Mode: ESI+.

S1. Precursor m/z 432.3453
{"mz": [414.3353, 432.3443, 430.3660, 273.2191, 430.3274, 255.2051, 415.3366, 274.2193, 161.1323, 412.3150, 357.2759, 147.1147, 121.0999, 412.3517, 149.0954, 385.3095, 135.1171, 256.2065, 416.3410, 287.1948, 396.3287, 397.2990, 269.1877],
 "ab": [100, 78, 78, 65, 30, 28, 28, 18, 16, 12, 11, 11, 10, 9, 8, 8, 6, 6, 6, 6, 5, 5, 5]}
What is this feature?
The ion is C27H46NO3+. A better scan would help confirm this. Eluted at 3.7 min.

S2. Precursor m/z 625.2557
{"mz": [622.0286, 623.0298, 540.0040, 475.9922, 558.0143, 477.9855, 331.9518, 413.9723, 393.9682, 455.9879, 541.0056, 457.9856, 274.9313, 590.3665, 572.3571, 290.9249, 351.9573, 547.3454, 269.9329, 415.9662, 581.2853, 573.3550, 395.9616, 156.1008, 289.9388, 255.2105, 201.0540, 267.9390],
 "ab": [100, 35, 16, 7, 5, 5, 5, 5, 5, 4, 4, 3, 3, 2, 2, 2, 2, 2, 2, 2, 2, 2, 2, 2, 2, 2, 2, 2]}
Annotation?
Tentative composition C36H37N2O8+. Some main peaks are unassigned, so the spectrum may be mixed. Eluted at 3.8 min.

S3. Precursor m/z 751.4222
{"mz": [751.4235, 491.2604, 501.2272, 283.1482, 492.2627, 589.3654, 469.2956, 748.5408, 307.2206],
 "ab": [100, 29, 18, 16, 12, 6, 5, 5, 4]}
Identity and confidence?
Neutral losses: C6H10O5 to 589.3654. Tentative formulas, best first: C38H64NaO13+, score 0.40. Eluted at 5.9 min.

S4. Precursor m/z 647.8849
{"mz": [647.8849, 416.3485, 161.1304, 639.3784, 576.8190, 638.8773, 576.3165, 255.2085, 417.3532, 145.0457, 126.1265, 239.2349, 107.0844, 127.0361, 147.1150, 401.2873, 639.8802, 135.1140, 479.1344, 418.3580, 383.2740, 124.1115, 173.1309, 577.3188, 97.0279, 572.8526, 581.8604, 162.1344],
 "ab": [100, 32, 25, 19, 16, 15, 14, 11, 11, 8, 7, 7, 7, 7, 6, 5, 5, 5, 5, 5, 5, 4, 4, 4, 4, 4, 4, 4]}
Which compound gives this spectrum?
Fragments with one fitting formula: 161.1304 C12H17+, 126.1265 C8H16N+, 107.0844 C8H11+. Eluted at 5.9 min.

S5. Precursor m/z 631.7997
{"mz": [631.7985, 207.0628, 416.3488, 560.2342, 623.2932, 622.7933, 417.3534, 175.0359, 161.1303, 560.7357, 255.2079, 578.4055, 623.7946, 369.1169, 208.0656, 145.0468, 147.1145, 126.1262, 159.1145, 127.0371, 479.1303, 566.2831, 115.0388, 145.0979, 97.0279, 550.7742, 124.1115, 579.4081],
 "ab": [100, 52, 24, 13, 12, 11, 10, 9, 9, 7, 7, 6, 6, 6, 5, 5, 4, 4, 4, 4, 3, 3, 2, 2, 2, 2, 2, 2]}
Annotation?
Fragments with one fitting formula: 161.1303 C12H17+, 126.1262 C8H16N+. Eluted at 3.7 min.

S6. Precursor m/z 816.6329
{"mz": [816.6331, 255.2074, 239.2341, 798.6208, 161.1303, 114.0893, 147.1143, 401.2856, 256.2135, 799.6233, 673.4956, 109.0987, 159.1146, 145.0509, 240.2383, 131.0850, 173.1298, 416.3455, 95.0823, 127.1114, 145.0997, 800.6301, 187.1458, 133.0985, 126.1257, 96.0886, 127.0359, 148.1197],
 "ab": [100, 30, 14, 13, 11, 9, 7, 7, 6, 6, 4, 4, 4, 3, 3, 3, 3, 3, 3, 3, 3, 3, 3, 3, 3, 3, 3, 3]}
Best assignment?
Neutral losses: H2O to 798.6208. Fragments with one fitting formula: 145.0997 C11H13+, 131.0850 C10H11+, 127.1114 C8H15O+. Eluted at 5.9 min.

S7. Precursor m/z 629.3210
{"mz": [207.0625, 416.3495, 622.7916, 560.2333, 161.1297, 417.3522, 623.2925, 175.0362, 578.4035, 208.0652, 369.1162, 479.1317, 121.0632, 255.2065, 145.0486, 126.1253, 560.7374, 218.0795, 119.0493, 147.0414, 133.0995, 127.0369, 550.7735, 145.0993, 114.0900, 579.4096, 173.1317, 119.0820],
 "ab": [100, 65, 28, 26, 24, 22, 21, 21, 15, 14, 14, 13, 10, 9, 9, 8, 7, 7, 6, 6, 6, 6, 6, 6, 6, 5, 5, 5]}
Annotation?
Fragments with one fitting formula: 145.0993 C11H13+, 133.0995 C10H13+. Eluted at 3.7 min.

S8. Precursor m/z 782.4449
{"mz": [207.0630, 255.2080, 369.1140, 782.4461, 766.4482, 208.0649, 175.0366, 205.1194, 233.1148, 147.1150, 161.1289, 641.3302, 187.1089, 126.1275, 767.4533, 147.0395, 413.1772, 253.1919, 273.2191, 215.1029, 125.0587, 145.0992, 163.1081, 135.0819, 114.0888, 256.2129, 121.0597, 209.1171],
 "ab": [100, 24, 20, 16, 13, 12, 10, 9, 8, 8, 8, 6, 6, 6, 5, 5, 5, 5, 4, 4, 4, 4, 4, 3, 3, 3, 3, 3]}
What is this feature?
Tentative composition C44H64NO11+. Eluted at 3.7 min.

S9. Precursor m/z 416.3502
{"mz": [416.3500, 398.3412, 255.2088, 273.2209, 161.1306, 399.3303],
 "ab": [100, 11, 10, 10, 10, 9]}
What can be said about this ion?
The ion is C27H46NO2+. Eluted at 5.9 min.

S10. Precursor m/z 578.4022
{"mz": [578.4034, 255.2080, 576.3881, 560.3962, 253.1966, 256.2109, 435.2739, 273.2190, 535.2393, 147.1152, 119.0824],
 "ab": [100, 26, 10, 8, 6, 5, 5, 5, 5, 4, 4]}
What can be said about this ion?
The ion is C33H56NO7+. A better scan would help confirm this. Eluted at 4.3 min.

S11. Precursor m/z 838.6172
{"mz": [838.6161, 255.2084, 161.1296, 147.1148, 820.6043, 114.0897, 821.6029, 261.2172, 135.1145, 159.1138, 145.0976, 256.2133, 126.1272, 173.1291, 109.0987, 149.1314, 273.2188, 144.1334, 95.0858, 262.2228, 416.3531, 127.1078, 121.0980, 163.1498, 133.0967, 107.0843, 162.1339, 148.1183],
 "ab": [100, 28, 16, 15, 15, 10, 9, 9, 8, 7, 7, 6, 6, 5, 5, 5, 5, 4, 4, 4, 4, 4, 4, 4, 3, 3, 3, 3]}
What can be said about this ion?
Neutral losses: H2O to 820.6043. Fragments with one fitting formula: 149.1314 C11H17+, 147.1148 C11H15+, 126.1272 C8H16N+. Eluted at 5.5 min.

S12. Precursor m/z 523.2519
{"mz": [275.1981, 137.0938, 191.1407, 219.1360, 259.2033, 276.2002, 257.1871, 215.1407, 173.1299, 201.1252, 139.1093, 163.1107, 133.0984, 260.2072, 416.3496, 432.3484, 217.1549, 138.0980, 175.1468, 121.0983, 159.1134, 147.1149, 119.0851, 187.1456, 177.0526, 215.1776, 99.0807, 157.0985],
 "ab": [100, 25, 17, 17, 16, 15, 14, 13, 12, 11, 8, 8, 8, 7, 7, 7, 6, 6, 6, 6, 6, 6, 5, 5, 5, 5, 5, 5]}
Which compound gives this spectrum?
Assigned ions: 275.1981 C18H27O2+, 219.1360 C14H19O2+, 191.1407 C13H19O+. Tentative composition C27H39O10+. Eluted at 3.8 min.
Chance of each structure for C27H38O10 [M+H]+: CC(C=CC1=C(C)C(=O)CCC1(C)C)=CC=CC(C)OC1OC(COC(=O)CC(=O)O)C(O)C(O)C1O (in silico): 0.12 | something else: 0.88

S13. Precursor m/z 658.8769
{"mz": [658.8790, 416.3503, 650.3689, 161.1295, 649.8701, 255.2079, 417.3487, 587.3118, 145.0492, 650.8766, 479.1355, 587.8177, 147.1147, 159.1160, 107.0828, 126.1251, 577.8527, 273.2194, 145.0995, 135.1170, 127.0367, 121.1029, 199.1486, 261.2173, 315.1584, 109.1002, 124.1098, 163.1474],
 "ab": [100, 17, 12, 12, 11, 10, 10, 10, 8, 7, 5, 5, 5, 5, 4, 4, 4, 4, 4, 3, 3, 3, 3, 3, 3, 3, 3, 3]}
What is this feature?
Fragments with one fitting formula: 159.1160 C12H15+, 145.0995 C11H13+, 109.1002 C8H13+. Eluted at 5.5 min.

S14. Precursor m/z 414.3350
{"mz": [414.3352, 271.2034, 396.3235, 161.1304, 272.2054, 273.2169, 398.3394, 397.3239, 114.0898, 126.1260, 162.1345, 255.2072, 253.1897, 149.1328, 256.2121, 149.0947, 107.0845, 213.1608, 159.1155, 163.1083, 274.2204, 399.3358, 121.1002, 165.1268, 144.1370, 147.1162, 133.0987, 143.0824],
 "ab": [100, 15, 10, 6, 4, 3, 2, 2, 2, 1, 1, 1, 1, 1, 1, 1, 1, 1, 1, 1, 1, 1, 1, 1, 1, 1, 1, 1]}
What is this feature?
Neutral losses: H2O to 396.3235. [M+H]+ of C27H43NO2; best candidate, uncertain: Solasodine, CC1CCC2(NC1)OC1CC3C4CC=C5CC(O)CCC5(C)C4CCC3(C)C1C2C. Eluted at 4.6 min.
Chance of each structure for C27H43NO2 [M+H]+: Solasodine, CC1CCC2(NC1)OC1CC3C4CC=C5CC(O)CCC5(C)C4CCC3(C)C1C2C: 0.59 | CC1CCC2(NC1)OC1CC3C4CCC5CCC=C(O)C5(C)C4CCC3(C)C1C2C: 0.06 | something else: 0.35

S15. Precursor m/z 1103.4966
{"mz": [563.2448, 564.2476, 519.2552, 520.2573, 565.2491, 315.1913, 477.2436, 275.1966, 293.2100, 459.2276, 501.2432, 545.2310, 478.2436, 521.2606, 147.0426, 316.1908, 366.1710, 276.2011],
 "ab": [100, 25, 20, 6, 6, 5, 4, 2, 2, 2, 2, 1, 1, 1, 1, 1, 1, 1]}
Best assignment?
Tentative composition C54H80NaO22+. Some main peaks are unassigned, so the spectrum may be mixed. Eluted at 3.8 min.

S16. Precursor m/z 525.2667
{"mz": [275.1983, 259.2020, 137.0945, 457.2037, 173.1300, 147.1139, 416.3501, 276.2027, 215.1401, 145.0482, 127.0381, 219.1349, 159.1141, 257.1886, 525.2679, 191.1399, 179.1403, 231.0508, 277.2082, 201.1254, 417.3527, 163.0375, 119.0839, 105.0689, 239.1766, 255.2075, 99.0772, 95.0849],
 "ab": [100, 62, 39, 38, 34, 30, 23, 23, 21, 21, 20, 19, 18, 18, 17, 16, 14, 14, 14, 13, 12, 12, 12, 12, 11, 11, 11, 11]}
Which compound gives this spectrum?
Neutral losses: C5H8 to 457.2037. Fragments with one fitting formula: 127.0381 C6H7O3+, 119.0839 C9H11+, 105.0689 C8H9+. Eluted at 3.7 min.

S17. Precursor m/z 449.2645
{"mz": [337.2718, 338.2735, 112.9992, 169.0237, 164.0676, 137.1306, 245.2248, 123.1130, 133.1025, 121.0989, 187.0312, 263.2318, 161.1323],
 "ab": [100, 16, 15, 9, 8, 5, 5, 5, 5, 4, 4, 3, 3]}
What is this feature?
Assigned ions: 337.2718 C21H37O3+, 137.1306 C10H17+, 112.9992 CH6O4P+. [M+H]+ of C22H41O7P; a weak lead is CCCCCC=CCC=CCCCCCCCC(=O)OCC(O)COP(=O)(O)OC or something close to it. Eluted at 6.1 min.
Chance of each structure for C22H41O7P [M+H]+: CCCCCC=CCC=CCCCCCCCC(=O)OCC(O)COP(=O)(O)OC: 0.59 | CCCCCC=CCC=CCCCCCCCC(=O)OC(CO)COP(=O)(O)OC (in silico): 0.04 | something else: 0.37

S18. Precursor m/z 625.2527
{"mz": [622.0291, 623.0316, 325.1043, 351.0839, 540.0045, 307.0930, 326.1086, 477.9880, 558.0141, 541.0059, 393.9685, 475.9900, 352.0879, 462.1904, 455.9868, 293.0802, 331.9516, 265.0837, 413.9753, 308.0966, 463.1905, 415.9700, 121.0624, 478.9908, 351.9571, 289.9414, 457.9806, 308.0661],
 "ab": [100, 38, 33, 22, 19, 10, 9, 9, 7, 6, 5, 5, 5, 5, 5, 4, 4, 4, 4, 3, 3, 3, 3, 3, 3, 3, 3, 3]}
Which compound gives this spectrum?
Main product ions: 351.0839 C20H15O6+, 325.1043 C19H17O5+, 307.0930 C19H15O4+. The ion is C36H37N2O8+. Some main peaks are unassigned, so the spectrum may be mixed. Eluted at 4.3 min.

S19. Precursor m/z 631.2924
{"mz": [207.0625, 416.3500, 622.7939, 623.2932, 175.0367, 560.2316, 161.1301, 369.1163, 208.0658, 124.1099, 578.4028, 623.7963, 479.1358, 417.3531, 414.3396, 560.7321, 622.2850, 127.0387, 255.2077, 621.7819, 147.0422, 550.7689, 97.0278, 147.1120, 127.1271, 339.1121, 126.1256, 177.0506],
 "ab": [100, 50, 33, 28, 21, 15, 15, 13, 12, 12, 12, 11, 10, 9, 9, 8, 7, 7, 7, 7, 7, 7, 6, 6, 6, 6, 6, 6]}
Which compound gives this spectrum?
Fragments with one fitting formula: 127.0387 C6H7O3+, 97.0278 C5H5O2+. Eluted at 3.7 min.

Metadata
Sample origin: Solanum lycopersicum
MS platform: maXis
Preparation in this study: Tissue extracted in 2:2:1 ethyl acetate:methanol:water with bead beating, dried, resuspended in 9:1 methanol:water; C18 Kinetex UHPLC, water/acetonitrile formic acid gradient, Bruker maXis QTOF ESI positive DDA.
Material: petiole
Method: maXis QTOF, C18, positive mode
Data set: 3D Nightshade MaXis
Repository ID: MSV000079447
